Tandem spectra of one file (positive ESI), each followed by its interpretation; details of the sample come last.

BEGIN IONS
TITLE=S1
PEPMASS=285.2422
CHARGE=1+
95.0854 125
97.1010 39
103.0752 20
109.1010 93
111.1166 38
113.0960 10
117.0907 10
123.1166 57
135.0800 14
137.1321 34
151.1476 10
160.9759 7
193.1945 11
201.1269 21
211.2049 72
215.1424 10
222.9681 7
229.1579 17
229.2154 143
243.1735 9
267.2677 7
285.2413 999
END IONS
Tentatively the lipid MG 14:0 (C17H34O4, [M+H-H2O]+). Estimated probability 0.59. RT 1301 s.
Annotated peaks: 95.0854 C7H11+; 97.1010 C7H13+; 103.0752 C5H11O2+; 109.1010 C8H13+; 111.1166 C8H15+; 113.0960 C7H13O+; 117.0907 C6H13O2+; 123.1166 C9H15+; 135.0800 C9H11O+; 137.1321 C10H17+; 151.1476 C11H19+; 193.1945 C14H25+ (C3H8O3 lost); 211.2049 C14H27O+ (C3H6O2 lost); 229.2154 C14H29O2+ (C3H4O lost); 285.2413 C17H33O3+ precursor

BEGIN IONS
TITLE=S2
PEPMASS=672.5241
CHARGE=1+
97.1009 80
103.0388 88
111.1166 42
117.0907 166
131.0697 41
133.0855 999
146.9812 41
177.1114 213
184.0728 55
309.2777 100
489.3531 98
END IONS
Ion C34H74NO11+, likely [M+NH4]+ of C34H70O11; structure open. Class: Organooxygen compounds. This scan alone may not settle the call. Estimated probability 0.89. RT 1405 s.
Candidates for C34H70O11 [M+NH4]+, with the chance of each: CCCCCCCCCCCCCCOCCOCCOCCOCCOCCOCCOCCOCCOCCOCCO: 44%; something else: 56%
Annotated peaks: 97.1009 C7H13+; 103.0388 C4H7O3+; 111.1166 C8H15+; 117.0907 C6H13O2+; 131.0697 C6H11O3+; 133.0855 C6H13O3+; 177.1114 C8H17O4+; 309.2777 C20H37O2+

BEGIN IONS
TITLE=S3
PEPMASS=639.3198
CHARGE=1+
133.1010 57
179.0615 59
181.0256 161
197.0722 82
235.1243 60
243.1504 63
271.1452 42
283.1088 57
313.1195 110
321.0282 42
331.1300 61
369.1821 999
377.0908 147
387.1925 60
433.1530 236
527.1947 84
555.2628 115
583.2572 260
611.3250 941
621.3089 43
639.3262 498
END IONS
Mass differences fit CO to 611.3250, C4H8 to 583.2572. By mass alone: 133.1010 C10H13+. Formula: undetermined. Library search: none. RT 1333 s.

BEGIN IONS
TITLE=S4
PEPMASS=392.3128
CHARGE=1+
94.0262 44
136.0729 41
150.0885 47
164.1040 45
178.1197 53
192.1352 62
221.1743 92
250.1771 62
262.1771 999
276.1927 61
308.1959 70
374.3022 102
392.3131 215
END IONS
Mass differences fit H2O to 374.3022. Tentative formulas, best first: C22H43NNaO3+ 0.11. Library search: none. RT 1341 s.

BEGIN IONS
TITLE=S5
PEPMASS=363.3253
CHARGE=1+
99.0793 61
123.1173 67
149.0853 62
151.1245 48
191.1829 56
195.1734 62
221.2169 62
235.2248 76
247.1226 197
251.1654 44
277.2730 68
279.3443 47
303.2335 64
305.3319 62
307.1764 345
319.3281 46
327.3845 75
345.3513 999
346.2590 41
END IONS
Tentative composition C24H43O2+. This scan alone may not settle the call. Much of the strong signal is not assigned to this ion. RT 1326 s.

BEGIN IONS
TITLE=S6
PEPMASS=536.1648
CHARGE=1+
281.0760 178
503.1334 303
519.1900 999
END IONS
Likely siloxane background ion. This scan alone may not settle the call. Estimated probability 0.93. RT 1378 s.

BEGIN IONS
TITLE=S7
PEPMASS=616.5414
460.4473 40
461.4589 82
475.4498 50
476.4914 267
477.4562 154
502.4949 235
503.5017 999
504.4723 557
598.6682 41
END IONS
Likely inorganic or metal-containing ion. This scan alone may not settle the call. Estimated probability 0.75. RT 1388 s.

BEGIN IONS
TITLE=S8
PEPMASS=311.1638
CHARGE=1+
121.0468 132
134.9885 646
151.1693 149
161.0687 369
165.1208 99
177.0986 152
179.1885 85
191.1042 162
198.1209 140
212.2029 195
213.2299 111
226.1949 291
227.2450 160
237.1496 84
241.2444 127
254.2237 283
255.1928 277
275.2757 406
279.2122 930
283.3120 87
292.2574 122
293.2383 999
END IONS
Composition C20H23O3+; not identified further. This scan alone may not settle the call. RT 1351 s.

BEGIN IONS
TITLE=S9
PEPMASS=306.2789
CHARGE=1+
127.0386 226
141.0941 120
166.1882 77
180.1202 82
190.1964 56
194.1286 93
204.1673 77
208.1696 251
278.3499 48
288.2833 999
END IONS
Tentative composition C20H36NO+. Much of the strong signal is not assigned to this ion. RT 1360 s.

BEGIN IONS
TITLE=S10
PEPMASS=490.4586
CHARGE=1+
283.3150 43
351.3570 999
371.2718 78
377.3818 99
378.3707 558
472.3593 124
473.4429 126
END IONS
Tentative composition C28H56N7+. This scan alone may not settle the call. RT 1399 s.

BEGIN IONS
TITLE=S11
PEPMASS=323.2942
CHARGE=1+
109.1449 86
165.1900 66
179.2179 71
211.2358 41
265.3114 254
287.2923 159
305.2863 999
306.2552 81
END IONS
Ion C21H39O2+, likely [M+H]+ of C21H38O2; structure open. RT 1354 s.

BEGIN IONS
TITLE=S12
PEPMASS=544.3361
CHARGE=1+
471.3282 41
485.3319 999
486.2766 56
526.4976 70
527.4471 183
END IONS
Composition C26H52NNaO7P+; not identified further. This scan alone may not settle the call. RT 1313 s.

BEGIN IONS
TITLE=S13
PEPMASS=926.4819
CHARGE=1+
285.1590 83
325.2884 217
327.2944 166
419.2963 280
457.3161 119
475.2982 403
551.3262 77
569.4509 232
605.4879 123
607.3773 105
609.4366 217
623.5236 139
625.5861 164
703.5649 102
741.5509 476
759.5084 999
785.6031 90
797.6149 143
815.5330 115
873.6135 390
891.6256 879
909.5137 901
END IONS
Composition C57H68NO10+; not identified further. This scan alone may not settle the call. Much of the strong signal is not assigned to this ion. RT 1368 s.

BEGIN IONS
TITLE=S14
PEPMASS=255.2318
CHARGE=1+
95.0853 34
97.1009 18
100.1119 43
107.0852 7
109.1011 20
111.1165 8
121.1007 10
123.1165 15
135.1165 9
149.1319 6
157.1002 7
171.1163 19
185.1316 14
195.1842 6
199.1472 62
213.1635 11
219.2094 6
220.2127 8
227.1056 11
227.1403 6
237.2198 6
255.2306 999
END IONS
Tentative composition C16H31O2+. RT 1362 s.

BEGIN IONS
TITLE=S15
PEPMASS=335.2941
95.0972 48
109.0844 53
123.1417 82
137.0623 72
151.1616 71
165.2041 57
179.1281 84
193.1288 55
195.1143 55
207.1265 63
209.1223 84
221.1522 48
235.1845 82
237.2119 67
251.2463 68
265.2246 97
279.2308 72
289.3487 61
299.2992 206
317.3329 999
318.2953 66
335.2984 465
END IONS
Tentative composition C22H39O2+. This scan alone may not settle the call. Much of the strong signal is not assigned to this ion. RT 1353 s.

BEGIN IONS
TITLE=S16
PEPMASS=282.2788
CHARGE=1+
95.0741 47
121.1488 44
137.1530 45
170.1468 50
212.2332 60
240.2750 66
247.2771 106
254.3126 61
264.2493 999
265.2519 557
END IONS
Tentative composition C18H36NO+. RT 1308 s.

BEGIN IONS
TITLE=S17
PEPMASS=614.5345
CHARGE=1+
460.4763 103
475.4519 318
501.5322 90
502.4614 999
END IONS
Likely inorganic or metal-containing ion. This scan alone may not settle the call. Estimated probability 0.78. RT 1392 s.

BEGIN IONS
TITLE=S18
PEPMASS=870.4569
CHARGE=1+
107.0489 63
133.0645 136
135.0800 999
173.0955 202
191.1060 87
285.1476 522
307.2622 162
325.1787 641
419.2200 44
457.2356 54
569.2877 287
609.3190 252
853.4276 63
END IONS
Ion C54H64NO9+, likely [M+NH4]+ of C54H60O9; structure open. Class: Benzene and substituted derivatives. Estimated probability 0.82. RT 1356 s.
Candidates for C54H60O9 [M+NH4]+, with the chance of each: CC1(C)c2ccc(cc2)OCC(O)COc2ccc(cc2)C(C)(C)c2ccc(cc2)OCC(O)COc2ccc(cc2)C(C)(C)c2ccc(cc2)OCC(O)COc2ccc1cc2: 16%; CC(C)(c1ccc(O)cc1)c1ccc(OCC(O)COc2ccc(C(C)(C)c3ccc(OCC(O)COc4ccc(C(C)(C)c5ccc(OCC6CO6)cc5)cc4)cc3)cc2)cc1 (in silico): 6%; C=C(C)c1ccccc1OCC(O)COc1ccc(C(C)(C)c2ccc(OCC(O)COc3ccc(C(C)(C)c4ccc(OCC(O)COc5ccccc5)cc4)cc3)cc2)cc1 (in silico): 3%; something else: 75%
Annotated peaks: 107.0489 C7H7O+; 133.0645 C9H9O+; 135.0800 C9H11O+; 173.0955 C12H13O+; 191.1060 C12H15O2+; 285.1476 C18H21O3+; 307.2622 C20H35O2+; 325.1787 C21H25O3+; 419.2200 C27H31O4+; 457.2356 C30H33O4+; 569.2877 C36H41O6+; 609.3190 C39H45O6+; 853.4276 C54H61O9+ (NH3 lost)

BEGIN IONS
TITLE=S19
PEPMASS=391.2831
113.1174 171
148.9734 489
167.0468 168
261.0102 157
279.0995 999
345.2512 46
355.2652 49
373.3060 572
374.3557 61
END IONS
Tentative composition C24H39O4+. This scan alone may not settle the call. Much of the strong signal is not assigned to this ion. RT 1346 s.

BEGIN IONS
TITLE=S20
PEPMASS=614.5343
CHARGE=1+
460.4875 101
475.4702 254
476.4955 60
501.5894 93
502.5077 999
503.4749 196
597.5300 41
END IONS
Tentative composition C36H72NO6+. This scan alone may not settle the call. Estimated probability 0.68. RT 1333 s.
Annotated peaks: 460.4875 C32H62N+

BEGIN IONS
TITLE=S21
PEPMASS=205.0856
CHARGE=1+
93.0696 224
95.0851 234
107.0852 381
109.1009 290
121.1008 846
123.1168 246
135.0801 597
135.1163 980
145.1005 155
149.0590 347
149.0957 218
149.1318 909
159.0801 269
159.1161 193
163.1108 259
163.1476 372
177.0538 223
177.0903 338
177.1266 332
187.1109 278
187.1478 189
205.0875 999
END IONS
Composition C12H13O3+; not identified further. RT 1318 s.

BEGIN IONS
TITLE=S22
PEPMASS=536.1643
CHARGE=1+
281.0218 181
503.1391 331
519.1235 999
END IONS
Likely siloxane background ion. This scan alone may not settle the call. Estimated probability 0.93. RT 1312 s.

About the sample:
Species: Homo sapiens
Acquired on: LTQ Orbitrap Velos
Material: primary lung fibroblasts
Time: 0 h
Treatment: mock infection (control)
Method: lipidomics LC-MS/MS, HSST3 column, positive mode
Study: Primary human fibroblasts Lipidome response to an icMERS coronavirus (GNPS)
